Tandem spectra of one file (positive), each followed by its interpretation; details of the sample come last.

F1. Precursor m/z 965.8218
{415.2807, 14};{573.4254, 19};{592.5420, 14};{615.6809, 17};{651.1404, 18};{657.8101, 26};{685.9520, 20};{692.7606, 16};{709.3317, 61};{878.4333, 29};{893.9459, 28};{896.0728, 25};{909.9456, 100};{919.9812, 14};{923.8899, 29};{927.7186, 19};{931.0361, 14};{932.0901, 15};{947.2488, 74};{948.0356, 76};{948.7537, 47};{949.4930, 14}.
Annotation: Best ion formula, uncertain: C61H109N2O6+. Another ion of the same compound would help confirm this. Retention 71.2 min.

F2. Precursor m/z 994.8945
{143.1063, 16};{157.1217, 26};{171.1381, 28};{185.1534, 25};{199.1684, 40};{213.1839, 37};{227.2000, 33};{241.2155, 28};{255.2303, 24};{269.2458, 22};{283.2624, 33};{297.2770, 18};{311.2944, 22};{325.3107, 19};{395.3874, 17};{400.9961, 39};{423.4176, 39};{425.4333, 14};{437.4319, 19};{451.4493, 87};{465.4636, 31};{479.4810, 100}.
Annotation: Fragments with one fitting formula: 171.1381 C10H19O2+, 143.1063 C8H15O2+. Retention 71.2 min.

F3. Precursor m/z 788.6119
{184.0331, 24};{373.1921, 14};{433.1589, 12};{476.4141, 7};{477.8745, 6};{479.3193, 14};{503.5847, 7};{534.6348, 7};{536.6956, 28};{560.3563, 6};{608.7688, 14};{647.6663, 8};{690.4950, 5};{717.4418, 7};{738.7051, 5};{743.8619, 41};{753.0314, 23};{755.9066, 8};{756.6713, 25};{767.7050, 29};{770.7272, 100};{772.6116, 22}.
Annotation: Best ion formula, uncertain: C44H87NO8P+. Retention 71.3 min.

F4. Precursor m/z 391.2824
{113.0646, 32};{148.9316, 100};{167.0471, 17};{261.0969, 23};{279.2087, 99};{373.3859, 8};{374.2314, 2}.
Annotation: Best ion formula, uncertain: C24H39O4+. Much of the strong signal is not assigned to this ion. Retention 71.3 min.

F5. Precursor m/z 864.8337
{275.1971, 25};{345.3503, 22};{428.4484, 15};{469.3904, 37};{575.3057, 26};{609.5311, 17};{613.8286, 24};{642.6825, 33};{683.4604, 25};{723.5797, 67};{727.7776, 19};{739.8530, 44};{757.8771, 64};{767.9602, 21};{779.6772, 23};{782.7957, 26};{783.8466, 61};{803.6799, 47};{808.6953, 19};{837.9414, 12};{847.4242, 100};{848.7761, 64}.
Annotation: Best ion formula, uncertain: C55H110NO5+. A better scan would help confirm this. Retention 71.4 min.

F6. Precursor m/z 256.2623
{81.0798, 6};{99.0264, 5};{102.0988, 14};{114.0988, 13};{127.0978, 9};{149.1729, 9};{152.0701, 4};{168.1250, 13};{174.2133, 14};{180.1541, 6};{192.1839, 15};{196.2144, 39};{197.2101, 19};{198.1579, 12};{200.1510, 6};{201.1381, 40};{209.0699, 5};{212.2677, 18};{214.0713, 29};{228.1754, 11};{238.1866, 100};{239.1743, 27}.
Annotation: Best ion formula, uncertain: C16H34NO+. Retention 71.4 min.

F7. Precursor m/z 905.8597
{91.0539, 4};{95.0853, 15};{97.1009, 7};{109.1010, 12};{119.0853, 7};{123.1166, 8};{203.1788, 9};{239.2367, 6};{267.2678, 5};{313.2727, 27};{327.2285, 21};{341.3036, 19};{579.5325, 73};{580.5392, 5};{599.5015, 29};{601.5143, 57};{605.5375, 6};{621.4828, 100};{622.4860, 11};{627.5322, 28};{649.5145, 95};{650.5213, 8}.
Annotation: Fragments with one fitting formula: 123.1166 C9H15+, 119.0853 C9H11+, 109.1010 C8H13+, 97.1009 C7H13+, 95.0853 C7H11+. Retention 71.4 min.

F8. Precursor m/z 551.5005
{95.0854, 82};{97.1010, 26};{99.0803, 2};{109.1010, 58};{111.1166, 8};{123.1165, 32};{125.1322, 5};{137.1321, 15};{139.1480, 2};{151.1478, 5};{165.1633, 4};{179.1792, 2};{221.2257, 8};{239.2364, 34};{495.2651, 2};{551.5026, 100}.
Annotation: Composition C35H67O4+; not identified further. Confidence 1.00. Retention 71.5 min.
Fragment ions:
  95.0854 = C7H11+
  97.1010 = C7H13+
  109.1010 = C8H13+
  111.1166 = C8H15+
  123.1165 = C9H15+
  125.1322 = C9H17+
  137.1321 = C10H17+
  151.1478 = C11H19+
  165.1633 = C12H21+
  221.2257 = C16H29+
  239.2364 = C16H31O+
  551.5026 = C35H67O4+ (precursor)

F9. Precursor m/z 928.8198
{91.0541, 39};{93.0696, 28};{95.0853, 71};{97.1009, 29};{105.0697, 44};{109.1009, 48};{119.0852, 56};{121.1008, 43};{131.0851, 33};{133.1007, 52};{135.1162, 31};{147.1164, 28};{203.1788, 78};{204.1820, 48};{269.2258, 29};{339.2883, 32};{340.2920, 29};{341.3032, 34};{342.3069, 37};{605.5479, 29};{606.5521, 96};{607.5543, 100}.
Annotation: Best ion formula, uncertain: C59H108NO6+. What was isolated is the M+2 isotope of that ion. Confidence 0.64. Retention 71.5 min.

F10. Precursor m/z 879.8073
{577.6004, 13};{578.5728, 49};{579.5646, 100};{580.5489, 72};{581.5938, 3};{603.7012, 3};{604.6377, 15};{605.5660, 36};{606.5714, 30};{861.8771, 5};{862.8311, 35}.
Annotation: Best ion formula, uncertain: C54H107N2O6+. A better scan would help confirm this. Retention 71.5 min.

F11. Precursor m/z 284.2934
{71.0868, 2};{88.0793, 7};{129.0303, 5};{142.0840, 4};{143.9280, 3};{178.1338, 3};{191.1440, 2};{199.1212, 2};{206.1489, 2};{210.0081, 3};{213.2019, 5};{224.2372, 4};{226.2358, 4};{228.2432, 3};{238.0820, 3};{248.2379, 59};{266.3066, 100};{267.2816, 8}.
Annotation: Best ion formula, uncertain: C18H38NO+. Retention 71.6 min.

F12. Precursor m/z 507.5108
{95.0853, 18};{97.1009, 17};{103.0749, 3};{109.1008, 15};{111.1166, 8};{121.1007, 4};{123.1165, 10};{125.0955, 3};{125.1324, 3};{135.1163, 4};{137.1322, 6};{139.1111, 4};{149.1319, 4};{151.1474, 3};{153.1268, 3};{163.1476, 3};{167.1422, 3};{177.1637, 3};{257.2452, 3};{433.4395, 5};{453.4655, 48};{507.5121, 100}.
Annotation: Best ion formula, uncertain: C34H67O2+. Confidence 0.52. Retention 71.6 min.
Fragment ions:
  95.0853 = C7H11+
  97.1009 = C7H13+
  103.0749 = C5H11O2+
  109.1008 = C8H13+
  111.1166 = C8H15+
  121.1007 = C9H13+
  123.1165 = C9H15+
  125.0955 = C8H13O+
  125.1324 = C9H17+
  135.1163 = C10H15+
  137.1322 = C10H17+
  139.1111 = C9H15O+
  149.1319 = C11H17+
  151.1474 = C11H19+
  153.1268 = C10H17O+
  163.1476 = C12H19+
  167.1422 = C11H19O+
  177.1637 = C13H21+
  433.4395 = C30H57O+ loss of C4H10O
  453.4655 = C30H61O2+ loss of C4H6
  507.5121 = C34H67O2+ (precursor)

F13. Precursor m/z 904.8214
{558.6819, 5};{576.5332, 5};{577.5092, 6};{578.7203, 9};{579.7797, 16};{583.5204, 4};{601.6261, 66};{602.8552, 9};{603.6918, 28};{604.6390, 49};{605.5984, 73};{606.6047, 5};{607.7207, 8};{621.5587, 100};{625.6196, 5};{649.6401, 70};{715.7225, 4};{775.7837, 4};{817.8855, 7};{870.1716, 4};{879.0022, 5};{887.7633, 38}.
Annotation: Best ion formula, uncertain: C57H108NO6+. What was isolated is the M+2 isotope of that ion. Retention 71.6 min.

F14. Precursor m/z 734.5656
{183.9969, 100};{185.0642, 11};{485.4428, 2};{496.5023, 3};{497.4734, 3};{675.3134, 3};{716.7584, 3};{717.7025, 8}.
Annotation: Best ion formula, uncertain: C40H81NO8P+. A better scan would help confirm this. Much of the strong signal is not assigned to this ion. Retention 71.7 min.

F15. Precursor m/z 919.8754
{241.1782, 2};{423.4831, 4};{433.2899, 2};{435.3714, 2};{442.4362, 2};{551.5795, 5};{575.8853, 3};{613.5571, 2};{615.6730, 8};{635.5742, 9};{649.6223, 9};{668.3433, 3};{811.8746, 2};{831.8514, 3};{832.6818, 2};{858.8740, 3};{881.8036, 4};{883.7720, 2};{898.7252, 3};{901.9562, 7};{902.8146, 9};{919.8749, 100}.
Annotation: Best ion formula, uncertain: C58H115N2O5+. A better scan would help confirm this. Retention 71.8 min.

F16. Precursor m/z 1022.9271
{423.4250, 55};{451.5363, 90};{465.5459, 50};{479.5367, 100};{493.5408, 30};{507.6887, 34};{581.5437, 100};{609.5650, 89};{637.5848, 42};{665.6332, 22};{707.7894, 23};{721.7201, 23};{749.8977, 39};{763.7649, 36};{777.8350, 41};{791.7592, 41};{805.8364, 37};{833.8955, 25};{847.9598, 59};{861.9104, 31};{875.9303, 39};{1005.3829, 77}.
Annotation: Best ion formula, uncertain: C63H124NO8+. A better scan would help confirm this. Retention 71.9 min.

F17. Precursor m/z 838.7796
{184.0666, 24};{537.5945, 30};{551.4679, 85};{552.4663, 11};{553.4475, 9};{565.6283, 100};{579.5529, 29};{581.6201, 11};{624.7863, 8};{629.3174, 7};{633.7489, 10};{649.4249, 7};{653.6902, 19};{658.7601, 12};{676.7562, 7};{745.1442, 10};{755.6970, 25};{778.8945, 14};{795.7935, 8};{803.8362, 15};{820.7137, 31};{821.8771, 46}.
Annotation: Composition C52H104NO6+; not identified further. A better scan would help confirm this. Retention 71.9 min.

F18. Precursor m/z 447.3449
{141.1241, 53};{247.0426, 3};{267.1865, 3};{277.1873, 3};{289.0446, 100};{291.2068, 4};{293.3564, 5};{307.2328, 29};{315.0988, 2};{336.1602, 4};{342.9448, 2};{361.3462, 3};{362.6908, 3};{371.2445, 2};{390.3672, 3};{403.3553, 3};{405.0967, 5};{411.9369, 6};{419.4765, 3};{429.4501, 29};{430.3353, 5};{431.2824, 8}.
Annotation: Best ion formula, uncertain: C28H47O4+. Much of the strong signal is not assigned to this ion. Retention 71.9 min.

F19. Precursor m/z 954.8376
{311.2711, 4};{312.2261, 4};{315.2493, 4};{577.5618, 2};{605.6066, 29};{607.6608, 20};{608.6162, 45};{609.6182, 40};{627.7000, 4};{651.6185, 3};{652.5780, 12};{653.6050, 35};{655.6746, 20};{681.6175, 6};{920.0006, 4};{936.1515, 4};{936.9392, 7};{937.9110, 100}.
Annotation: Best ion formula, uncertain: C61H110NO6+. What was isolated is the M+2 isotope of that ion. Confidence 0.78. Retention 72.0 min.

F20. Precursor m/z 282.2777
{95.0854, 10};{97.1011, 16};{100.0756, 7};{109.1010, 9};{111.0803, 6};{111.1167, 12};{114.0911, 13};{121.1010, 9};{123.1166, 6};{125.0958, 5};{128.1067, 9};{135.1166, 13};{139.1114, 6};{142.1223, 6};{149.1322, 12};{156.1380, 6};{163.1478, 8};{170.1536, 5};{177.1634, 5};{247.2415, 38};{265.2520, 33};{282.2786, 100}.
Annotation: Tentatively the lipid FA 18:1 amide (C18H35NO, [M+H]+). Confidence 0.53. Retention 72.0 min.
Fragment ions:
  95.0854 = C7H11+
  97.1011 = C7H13+
  100.0756 = C5H10NO+
  109.1010 = C8H13+
  111.0803 = C7H11O+
  111.1167 = C8H15+
  114.0911 = C6H12NO+
  121.1010 = C9H13+
  123.1166 = C9H15+
  125.0958 = C8H13O+
  128.1067 = C7H14NO+
  135.1166 = C10H15+
  139.1114 = C9H15O+
  142.1223 = C8H16NO+
  149.1322 = C11H17+
  156.1380 = C9H18NO+
  170.1536 = C10H20NO+
  247.2415 = C18H31+ loss of H2O + NH3
  265.2520 = C18H33O+ loss of NH3
  282.2786 = C18H36NO+ (precursor)

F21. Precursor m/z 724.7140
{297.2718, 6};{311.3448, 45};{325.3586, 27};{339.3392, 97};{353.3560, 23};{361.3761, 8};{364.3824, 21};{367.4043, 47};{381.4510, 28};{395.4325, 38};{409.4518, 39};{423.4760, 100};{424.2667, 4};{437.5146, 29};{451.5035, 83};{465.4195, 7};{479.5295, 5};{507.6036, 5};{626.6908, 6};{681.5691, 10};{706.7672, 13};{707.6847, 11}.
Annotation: Best ion formula, uncertain: C46H94NO4+. A better scan would help confirm this. Much of the strong signal is not assigned to this ion. Retention 72.0 min.

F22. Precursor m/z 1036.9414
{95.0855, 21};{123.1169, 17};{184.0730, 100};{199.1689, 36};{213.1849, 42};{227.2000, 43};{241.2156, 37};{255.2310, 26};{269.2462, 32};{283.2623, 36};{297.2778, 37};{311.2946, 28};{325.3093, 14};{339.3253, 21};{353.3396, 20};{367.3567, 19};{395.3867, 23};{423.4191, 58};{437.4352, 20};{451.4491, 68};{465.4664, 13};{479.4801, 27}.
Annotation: Fragments with one fitting formula: 123.1169 C9H15+, 95.0855 C7H11+. Retention 72.0 min.

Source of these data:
Organism: Mus musculus
Instrument: LTQ Orbitrap Velos
Preparation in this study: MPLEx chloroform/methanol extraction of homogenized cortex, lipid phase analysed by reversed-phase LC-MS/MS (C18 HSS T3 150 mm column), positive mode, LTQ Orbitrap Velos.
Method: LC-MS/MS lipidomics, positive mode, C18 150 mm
Time: 6 days
Treatment: West Nile virus E218A mutant
Material: brain cortex
Extract: MPLEx chloroform/methanol, lipid phase
Strain: C57BL/6J
Data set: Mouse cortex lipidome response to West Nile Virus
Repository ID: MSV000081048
